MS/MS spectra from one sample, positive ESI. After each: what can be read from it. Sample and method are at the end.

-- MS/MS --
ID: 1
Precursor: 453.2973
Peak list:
81.0680 : 0.055
112.9993 : 0.479 = CH6O4P+
169.0245 : 0.558 = C4H10O5P+
187.0362 : 0.074
339.2909 : 0.064
341.3028 : 1.000 = C21H41O3+ loss of CH5O4P
342.3047 : 0.284
ID: [M+H]+ of C22H45O7P; a weak lead is CCCCCCCCCCCCCCCCCC(=O)OCC(O)COP(=O)(O)OC or something close to it. Likely class: Glycerophospholipids. Estimated probability 0.67. Observed at 7.3 min.
Chance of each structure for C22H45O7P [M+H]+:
0.67 CCCCCCCCCCCCCCCCCC(=O)OCC(O)COP(=O)(O)OC
0.03 CCCCCCCCCCCCCCCCCC(=O)OC(CO)COP(=O)(O)OC (in silico)
0.30 other

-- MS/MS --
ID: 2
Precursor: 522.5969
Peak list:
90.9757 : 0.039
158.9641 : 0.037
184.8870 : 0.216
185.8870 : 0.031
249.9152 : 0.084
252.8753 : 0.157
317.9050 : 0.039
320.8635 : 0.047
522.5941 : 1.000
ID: Likely inorganic or metal-containing ion. Estimated probability 0.80. Observed at 12.2 min.

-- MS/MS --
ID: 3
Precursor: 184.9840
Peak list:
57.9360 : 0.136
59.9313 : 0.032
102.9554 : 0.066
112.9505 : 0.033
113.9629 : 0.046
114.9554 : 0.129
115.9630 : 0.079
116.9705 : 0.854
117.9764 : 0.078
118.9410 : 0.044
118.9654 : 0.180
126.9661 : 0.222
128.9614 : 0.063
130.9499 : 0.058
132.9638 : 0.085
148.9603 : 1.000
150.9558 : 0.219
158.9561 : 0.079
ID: Likely inorganic or metal-containing ion. Estimated probability 0.80. Observed at 12.2 min.

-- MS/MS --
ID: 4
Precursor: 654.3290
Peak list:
337.0236 : 0.107 = C18H10O5P+
393.0828 : 0.151 = C15H23O8P2+
469.1155 : 0.048 = C21H27O8P2+ loss of C12H27N
525.1788 : 0.193
526.1818 : 0.073
581.2416 : 1.000
582.2438 : 0.337
583.2479 : 0.047
637.3022 : 0.605 = C33H51O8P2+ loss of NH3
638.3062 : 0.296
639.3081 : 0.038
ID: Best ion formula, uncertain: C33H54NO8P2+. The call may need more than this one scan. Estimated probability 0.69. Observed at 8.0 min.
Chance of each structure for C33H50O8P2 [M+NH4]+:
0.34 CC(C)(C)c1ccc(OP2(=O)OCC3(CO2)COP(=O)(Oc2ccc(C(C)(C)C)cc2C(C)(C)C)OC3)c(C(C)(C)C)c1
0.66 other

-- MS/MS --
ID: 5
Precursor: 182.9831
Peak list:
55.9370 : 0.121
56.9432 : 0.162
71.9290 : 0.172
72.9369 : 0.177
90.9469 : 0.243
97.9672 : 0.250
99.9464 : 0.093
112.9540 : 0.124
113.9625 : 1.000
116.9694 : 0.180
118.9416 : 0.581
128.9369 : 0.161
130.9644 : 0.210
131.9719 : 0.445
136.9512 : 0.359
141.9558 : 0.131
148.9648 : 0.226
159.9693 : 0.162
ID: Likely inorganic or metal-containing ion. Estimated probability 0.80. Observed at 12.5 min.

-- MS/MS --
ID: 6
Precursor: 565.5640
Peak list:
281.2934 : 0.183 = C18H37N2+
282.2776 : 1.000 = C18H36NO+
283.2809 : 0.178
299.3030 : 0.196 = C18H39N2O+
300.3087 : 0.049
309.3245 : 0.112 = C20H41N2+
310.3094 : 0.965 = C20H40NO+
311.3112 : 0.205
312.3165 : 0.033
327.3351 : 0.231 = C20H43N2O+
328.3371 : 0.039
565.5645 : 0.082 = C36H73N2O2+ (precursor)
ID: Likely N-[2-(hexadecanoylamino)ethyl]octadecanamide, CCCCCCCCCCCCCCCCCC(=O)NCCNC(=O)CCCCCCCCCCCCCCC or a close isomer (C36H72N2O2, [M+H]+). Likely class: Fatty Acyls. Estimated probability 0.73. Observed at 10.1 min.
Chance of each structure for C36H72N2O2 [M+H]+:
0.73 N-[2-(hexadecanoylamino)ethyl]octadecanamide, CCCCCCCCCCCCCCCCCC(=O)NCCNC(=O)CCCCCCCCCCCCCCC
0.27 other

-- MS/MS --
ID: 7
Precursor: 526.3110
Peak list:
88.0381 : 0.044 = C3H6NO2+
98.9828 : 0.047 = H4O4P+
155.0095 : 0.162 = C3H8O5P+
173.0212 : 0.103
184.0719 : 0.644 = C5H15NO4P+
267.2669 : 0.039
341.3036 : 1.000 = C21H41O3+ loss of C3H8NO6P
342.3072 : 0.248
354.3004 : 0.125
355.2993 : 0.035
ID: Tentatively the lipid LPS 18:0 (C24H48NO9P, [M+H]+). Estimated probability 0.57. Observed at 6.5 min.

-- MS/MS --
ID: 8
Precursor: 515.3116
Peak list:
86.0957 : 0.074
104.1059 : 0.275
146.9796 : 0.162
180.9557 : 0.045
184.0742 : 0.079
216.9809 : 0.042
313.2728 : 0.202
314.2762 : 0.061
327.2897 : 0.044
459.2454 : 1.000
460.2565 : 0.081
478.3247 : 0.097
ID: Small ions: 104.1059 C5H14NO+, 86.0957 C5H12N+. No confident formula. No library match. Observed at 6.2 min.

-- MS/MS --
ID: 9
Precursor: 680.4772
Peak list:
284.8069 : 0.051
439.2007 : 0.154 = C26H32O4P+
495.2636 : 0.774 = C30H40O4P+ loss of C12H27N
496.2659 : 0.206
497.2719 : 0.051
551.3255 : 1.000 = C34H48O4P+ loss of C8H19N
552.3289 : 0.249
607.3894 : 0.914 = C38H56O4P+ loss of C4H11N
608.3989 : 0.284
609.3968 : 0.096
663.4478 : 0.645 = C42H64O4P+ loss of NH3
664.4547 : 0.279 = C42H65O4P+•
665.4526 : 0.079
ID: Likely Tris(2,4-di-tert-butylphenyl)phosphate, CC(C)(C)c1ccc(OP(=O)(Oc2ccc(C(C)(C)C)cc2C(C)(C)C)Oc2ccc(C(C)(C)C)cc2C(C)(C)C)c(C(C)(C)C)c1 (C42H63O4P, [M+NH4]+). Likely class: Organic phosphoric acids and derivatives. Estimated probability 0.80. Observed at 10.4 min.
Chance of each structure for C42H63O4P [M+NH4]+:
0.80 Tris(2,4-di-tert-butylphenyl)phosphate, CC(C)(C)c1ccc(OP(=O)(Oc2ccc(C(C)(C)C)cc2C(C)(C)C)Oc2ccc(C(C)(C)C)cc2C(C)(C)C)c(C(C)(C)C)c1
0.20 other

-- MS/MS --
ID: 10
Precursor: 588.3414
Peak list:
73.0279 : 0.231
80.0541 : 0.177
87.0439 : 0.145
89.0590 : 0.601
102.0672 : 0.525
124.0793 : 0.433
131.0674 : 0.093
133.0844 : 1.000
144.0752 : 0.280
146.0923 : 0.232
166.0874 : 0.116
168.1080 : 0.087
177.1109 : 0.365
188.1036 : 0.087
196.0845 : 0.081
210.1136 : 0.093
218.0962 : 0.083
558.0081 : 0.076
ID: Small ions: 89.0590 C4H9O2+, 87.0439 C4H7O2+, 73.0279 C3H5O2+. No confident formula. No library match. Observed at 5.0 min.

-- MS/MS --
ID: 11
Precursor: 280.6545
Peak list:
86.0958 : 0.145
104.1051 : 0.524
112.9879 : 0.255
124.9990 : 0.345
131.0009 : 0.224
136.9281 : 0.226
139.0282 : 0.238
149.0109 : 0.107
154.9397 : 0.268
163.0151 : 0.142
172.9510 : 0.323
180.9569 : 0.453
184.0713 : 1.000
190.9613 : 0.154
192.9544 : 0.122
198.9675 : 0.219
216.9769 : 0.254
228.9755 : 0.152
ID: Likely inorganic or metal-containing ion. This scan alone may not settle the call. Estimated probability 0.74. Observed at 6.3 min.

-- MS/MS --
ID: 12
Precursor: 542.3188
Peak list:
86.0967 : 0.041 = C5H12N+
104.1058 : 0.250 = C5H14NO+
124.9981 : 0.054
184.0721 : 1.000
185.0764 : 0.053
483.2461 : 0.225 = C23H41NaO7P+ loss of C3H9N
484.2512 : 0.037
526.3238 : 0.045
ID: Best ion formula, uncertain: C26H50NNaO7P+. Likely class: Glycerophospholipids. Estimated probability 0.87. Observed at 6.1 min.

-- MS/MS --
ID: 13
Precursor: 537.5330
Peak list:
281.2943 : 0.123 = C18H37N2+
282.2777 : 1.000 = C18H36NO+
283.2809 : 0.164
299.3037 : 0.161 = C18H39N2O+
300.3073 : 0.048
537.5321 : 0.034 = C34H69N2O2+ (precursor)
ID: [M+H]+ of C34H68N2O2; a weak lead is N-[2-(hexadecanoylamino)ethyl]hexadecanamide, CCCCCCCCCCCCCCCC(=O)NCCNC(=O)CCCCCCCCCCCCCCC or something close to it. Likely class: Fatty Acyls. Estimated probability 0.68. Observed at 9.7 min.
Chance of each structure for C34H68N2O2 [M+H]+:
0.68 N-[2-(hexadecanoylamino)ethyl]hexadecanamide, CCCCCCCCCCCCCCCC(=O)NCCNC(=O)CCCCCCCCCCCCCCC
0.32 other

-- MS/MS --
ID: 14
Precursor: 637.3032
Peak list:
147.1153 : 0.079 = C11H15+
239.0450 : 0.045 = C11H12O4P+
337.0221 : 0.328
338.0255 : 0.038
393.0847 : 0.406 = C15H23O8P2+
394.0875 : 0.063
469.1166 : 0.061
525.1780 : 0.341 = C25H35O8P2+ loss of C8H16
526.1818 : 0.100
581.2404 : 1.000 = C29H43O8P2+ loss of C4H8
582.2438 : 0.325
583.2465 : 0.059
637.3024 : 0.338 = C33H51O8P2+ (precursor)
ID: Best ion formula, uncertain: C33H51O8P2+. Estimated probability 0.58. Observed at 7.9 min.
Chance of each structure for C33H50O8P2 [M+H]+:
0.47 CC(C)(C)c1ccc(OP2(=O)OCC3(CO2)COP(=O)(Oc2ccc(C(C)(C)C)cc2C(C)(C)C)OC3)c(C(C)(C)C)c1
0.53 other

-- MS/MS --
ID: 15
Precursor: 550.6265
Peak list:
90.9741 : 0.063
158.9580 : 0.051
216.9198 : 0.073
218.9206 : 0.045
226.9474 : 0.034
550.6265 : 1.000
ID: Likely inorganic or metal-containing ion. Estimated probability 0.80. Observed at 12.0 min.

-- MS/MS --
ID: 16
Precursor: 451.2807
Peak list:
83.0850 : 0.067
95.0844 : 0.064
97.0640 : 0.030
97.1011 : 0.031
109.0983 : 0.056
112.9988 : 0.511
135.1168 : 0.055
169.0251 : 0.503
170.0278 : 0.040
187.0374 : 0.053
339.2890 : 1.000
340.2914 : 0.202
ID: The ion is C22H44O7P+. Observed at 6.8 min.

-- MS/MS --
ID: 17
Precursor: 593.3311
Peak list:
124.0746 : 0.102
180.0999 : 1.000 = C10H14NO2+
181.1012 : 0.088
301.1531 : 0.039
303.1686 : 0.496 = C17H23N2O3+
304.1693 : 0.144
343.1646 : 0.174 = C22H21N3O+•
344.1692 : 0.142 = C19H24N2O4+•
468.2445 : 0.103 = C26H34N3O5+ loss of C7H11NO
469.2540 : 0.042 = C28H37O6+ loss of C5H8N4
ID: Tentatively Urobilinogen, CCC1=C(C)C(Cc2[nH]c(Cc3[nH]c(CC4NC(=O)C(C)=C4CC)c(C)c3CCC(=O)O)c(CCC(=O)O)c2C)NC1=O (C33H44N4O6, [M+H]+). Likely class: Tetrapyrroles and derivatives. Estimated probability 0.69. Observed at 5.1 min.
Chance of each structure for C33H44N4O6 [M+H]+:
0.69 Urobilinogen, CCC1=C(C)C(Cc2[nH]c(Cc3[nH]c(CC4NC(=O)C(C)=C4CC)c(C)c3CCC(=O)O)c(CCC(=O)O)c2C)NC1=O
0.06 CCC1=C(C)C(Cc2[nH]c(Cc3[nH]c(CC4NC(=O)C(CC)=C4C)c(C)c3CCC(=O)O)c(CCC(=O)O)c2C)NC1=O
0.25 other

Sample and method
Organism: Homo sapiens
Mass spectrometer: impact
Material: intestinal biopsy
Clinical group: inflammatory bowel disease
